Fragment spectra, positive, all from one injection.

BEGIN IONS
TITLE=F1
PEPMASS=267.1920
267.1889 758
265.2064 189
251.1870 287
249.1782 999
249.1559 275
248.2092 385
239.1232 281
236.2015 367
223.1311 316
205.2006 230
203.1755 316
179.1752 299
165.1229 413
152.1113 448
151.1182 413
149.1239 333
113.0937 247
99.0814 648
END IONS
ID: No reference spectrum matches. No confident formula. Neutral losses: CH2O2 + H2O to 203.1755. Fragments with one fitting formula: 99.0814 C6H11O+. RT 5.6 min.

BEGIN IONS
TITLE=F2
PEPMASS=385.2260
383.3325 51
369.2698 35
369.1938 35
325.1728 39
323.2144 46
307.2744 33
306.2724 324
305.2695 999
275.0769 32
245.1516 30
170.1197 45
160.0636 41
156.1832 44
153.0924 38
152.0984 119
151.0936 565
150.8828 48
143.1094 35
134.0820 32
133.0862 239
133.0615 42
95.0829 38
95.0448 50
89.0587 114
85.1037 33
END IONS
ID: Likely formula C17H36O7S ([M+H]+, ion C17H37O7S+). A better scan would help confirm this. RT 5.6 min.
Peak assignments: 89.0587 C4H9O2+; 133.0862 C6H13O3+; 305.2695 C17H37O4+ loss of SO3
Chance of each structure for C17H36O7S [M+H]+: 0.47 2-[2-(2-undecoxyethoxy)ethoxy]ethyl hydrogen sulfate, CCCCCCCCCCCOCCOCCOCCOS(=O)(=O)O; 0.53 none of these

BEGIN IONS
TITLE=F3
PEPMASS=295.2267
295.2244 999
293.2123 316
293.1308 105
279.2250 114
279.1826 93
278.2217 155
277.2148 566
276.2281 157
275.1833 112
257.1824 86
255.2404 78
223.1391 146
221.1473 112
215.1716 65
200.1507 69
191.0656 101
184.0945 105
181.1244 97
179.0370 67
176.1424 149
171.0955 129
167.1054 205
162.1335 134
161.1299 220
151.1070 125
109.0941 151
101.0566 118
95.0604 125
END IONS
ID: Likely formula C18H30O3 ([M+H]+, ion C18H31O3+). RT 5.6 min.

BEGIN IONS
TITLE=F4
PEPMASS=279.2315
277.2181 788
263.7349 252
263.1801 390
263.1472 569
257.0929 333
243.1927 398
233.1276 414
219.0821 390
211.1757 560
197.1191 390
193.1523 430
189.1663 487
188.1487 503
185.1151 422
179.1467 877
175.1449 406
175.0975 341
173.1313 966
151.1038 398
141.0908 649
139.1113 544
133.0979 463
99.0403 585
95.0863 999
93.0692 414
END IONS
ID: Best ion formula, uncertain: C18H31O2+. Some main peaks are unassigned, so the spectrum may be mixed. RT 5.6 min.

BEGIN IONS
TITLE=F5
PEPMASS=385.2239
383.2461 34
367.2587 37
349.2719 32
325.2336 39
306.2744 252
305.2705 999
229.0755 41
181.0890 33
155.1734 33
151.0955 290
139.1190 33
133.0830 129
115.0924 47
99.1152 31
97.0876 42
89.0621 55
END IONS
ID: [M+H]+ of C17H36O7S; a weak lead is 2-[2-(2-undecoxyethoxy)ethoxy]ethyl hydrogen sulfate, CCCCCCCCCCCOCCOCCOCCOS(=O)(=O)O or something close to it. A better scan would help confirm this. RT 5.6 min.
Peak assignments: 151.0955 C6H15O4+; 229.0755 C7H17O6S+ loss of C10H20O; 305.2705 C17H37O4+ loss of SO3
Chance of each structure for C17H36O7S [M+H]+: 0.53 2-[2-(2-undecoxyethoxy)ethoxy]ethyl hydrogen sulfate, CCCCCCCCCCCOCCOCCOCCOS(=O)(=O)O; 0.47 none of these

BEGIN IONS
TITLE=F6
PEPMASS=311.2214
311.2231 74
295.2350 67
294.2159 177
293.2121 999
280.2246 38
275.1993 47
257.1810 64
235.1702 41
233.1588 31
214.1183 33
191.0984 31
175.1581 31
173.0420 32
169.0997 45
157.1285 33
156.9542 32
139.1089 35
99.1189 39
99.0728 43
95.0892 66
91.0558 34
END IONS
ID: Likely formula C18H30O4 ([M+H]+, ion C18H31O4+). RT 5.7 min.
Peak assignments: 169.0997 C13H13+ loss of C5H18O4; 235.1702 C15H23O2+ loss of C3H8O2; 275.1993 C18H27O2+ loss of 2 H2O; 293.2121 C18H29O3+ loss of H2O; 311.2231 C18H31O4+ (precursor)

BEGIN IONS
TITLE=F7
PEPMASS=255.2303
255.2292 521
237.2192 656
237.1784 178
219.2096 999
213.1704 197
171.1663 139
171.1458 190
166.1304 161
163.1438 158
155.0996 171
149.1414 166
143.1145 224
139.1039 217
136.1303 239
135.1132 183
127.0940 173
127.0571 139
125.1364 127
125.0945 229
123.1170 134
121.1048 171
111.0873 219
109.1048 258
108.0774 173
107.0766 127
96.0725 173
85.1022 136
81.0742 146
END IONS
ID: Best ion formula, uncertain: C16H31O2+. Some main peaks are unassigned, so the spectrum may be mixed. RT 5.7 min.

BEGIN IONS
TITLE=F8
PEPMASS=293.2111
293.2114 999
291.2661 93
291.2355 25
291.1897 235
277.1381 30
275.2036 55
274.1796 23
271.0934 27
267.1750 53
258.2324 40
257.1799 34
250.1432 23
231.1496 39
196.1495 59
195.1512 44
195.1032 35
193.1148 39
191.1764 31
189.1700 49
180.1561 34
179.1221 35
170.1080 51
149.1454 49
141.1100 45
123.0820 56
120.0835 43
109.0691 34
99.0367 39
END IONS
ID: Composition C18H29O3+; not identified further. A better scan would help confirm this. RT 5.7 min.

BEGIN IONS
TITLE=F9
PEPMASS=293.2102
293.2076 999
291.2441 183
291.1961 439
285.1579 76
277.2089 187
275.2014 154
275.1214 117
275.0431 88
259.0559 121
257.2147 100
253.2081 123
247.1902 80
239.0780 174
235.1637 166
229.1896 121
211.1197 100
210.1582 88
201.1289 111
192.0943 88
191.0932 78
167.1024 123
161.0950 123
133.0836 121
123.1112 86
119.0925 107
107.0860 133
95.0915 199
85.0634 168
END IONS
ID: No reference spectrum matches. No confident formula. Neutral losses: H2O to 275.2014. Fragments with one fitting formula: 107.0860 C8H11+. RT 5.7 min.

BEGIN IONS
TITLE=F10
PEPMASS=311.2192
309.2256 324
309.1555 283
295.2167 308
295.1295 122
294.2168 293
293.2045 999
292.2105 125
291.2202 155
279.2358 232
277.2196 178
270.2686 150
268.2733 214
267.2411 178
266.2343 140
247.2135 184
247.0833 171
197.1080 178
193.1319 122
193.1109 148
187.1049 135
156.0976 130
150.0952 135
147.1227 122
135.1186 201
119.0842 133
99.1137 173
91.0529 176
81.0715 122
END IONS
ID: Composition C18H31O4+; not identified further. A better scan would help confirm this. Some main peaks are unassigned, so the spectrum may be mixed. RT 5.7 min.

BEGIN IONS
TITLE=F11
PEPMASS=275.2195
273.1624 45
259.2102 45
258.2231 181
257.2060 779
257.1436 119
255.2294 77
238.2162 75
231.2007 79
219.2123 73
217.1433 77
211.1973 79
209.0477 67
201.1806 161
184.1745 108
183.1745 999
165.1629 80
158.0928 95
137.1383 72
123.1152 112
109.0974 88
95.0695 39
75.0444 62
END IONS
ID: Composition C15H31O4+; not identified further. A better scan would help confirm this. RT 5.7 min.

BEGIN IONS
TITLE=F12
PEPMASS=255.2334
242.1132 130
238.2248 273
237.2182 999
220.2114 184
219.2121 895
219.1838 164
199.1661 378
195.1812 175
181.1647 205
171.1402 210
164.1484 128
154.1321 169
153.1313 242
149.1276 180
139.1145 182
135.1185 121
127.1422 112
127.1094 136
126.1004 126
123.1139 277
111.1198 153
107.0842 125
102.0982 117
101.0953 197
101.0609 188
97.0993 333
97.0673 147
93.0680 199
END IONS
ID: Best ion formula, uncertain: C16H31O2+. Some main peaks are unassigned, so the spectrum may be mixed. RT 5.8 min.

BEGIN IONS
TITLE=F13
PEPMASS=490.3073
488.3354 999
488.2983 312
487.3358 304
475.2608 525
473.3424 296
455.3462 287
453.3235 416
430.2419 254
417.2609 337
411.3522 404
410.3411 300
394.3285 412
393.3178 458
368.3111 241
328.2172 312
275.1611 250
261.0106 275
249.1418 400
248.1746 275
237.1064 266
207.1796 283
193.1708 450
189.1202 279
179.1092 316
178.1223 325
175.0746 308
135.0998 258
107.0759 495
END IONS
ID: Best ion formula, uncertain: C21H48NO9S+. A better scan would help confirm this. RT 5.8 min.

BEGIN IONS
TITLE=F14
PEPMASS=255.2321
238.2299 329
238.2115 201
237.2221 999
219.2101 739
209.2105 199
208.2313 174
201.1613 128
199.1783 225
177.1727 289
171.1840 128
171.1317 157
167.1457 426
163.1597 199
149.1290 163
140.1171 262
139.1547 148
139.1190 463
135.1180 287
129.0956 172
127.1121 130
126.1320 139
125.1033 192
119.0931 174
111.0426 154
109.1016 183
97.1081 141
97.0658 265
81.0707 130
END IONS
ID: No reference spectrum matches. No confident formula. Neutral losses: H2O to 237.2221, 2 H2O to 219.2101. Fragments with one fitting formula: 109.1016 C8H13+, 97.0658 C6H9O+, 81.0707 C6H9+. RT 5.8 min.

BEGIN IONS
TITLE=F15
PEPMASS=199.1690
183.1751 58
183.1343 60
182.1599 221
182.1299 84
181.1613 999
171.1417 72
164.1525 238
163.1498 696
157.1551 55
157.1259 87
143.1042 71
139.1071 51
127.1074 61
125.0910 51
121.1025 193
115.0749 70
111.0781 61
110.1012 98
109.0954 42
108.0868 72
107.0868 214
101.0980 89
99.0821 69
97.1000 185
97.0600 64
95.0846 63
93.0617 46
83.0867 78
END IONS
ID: Composition C12H23O2+; not identified further. A better scan would help confirm this. RT 5.8 min.

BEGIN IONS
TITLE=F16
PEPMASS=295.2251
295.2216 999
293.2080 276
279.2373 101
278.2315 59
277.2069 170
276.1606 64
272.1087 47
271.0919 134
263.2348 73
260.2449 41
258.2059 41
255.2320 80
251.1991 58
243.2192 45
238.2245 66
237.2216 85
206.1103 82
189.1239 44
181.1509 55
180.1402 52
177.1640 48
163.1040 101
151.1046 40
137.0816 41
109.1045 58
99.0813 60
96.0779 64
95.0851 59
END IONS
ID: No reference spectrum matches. No confident formula. Fragments with one fitting formula: 99.0813 C6H11O+, 95.0851 C7H11+. RT 5.8 min.

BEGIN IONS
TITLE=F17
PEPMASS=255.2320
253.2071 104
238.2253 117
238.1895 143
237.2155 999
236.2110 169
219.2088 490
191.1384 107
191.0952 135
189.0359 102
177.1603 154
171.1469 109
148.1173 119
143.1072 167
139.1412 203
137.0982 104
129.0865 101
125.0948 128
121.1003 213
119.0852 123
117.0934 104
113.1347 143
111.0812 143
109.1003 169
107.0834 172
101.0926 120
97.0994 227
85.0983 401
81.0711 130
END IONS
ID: Composition C16H31O2+; not identified further. Some main peaks are unassigned, so the spectrum may be mixed. RT 5.8 min.

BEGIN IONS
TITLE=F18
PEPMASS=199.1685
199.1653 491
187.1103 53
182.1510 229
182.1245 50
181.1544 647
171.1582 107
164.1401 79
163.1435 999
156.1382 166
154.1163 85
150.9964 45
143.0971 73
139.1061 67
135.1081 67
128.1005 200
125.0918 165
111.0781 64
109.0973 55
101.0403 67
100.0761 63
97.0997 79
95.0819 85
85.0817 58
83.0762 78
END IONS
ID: Composition C12H23O2+; not identified further. RT 5.8 min.

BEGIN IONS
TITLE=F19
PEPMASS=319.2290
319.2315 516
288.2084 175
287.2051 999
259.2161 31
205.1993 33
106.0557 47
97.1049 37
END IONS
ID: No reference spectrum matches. Ranked ion formulas (unconfirmed): C17H35O3S+ 0.16. RT 5.8 min.

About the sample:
Source: Homo sapiens
MS platform: maXis
Preparation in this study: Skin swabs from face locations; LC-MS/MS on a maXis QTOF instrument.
Time: day 1, 8 hours after first use
Material: facial skin swab
Treatment: Colgate facial cleanser
Dataset: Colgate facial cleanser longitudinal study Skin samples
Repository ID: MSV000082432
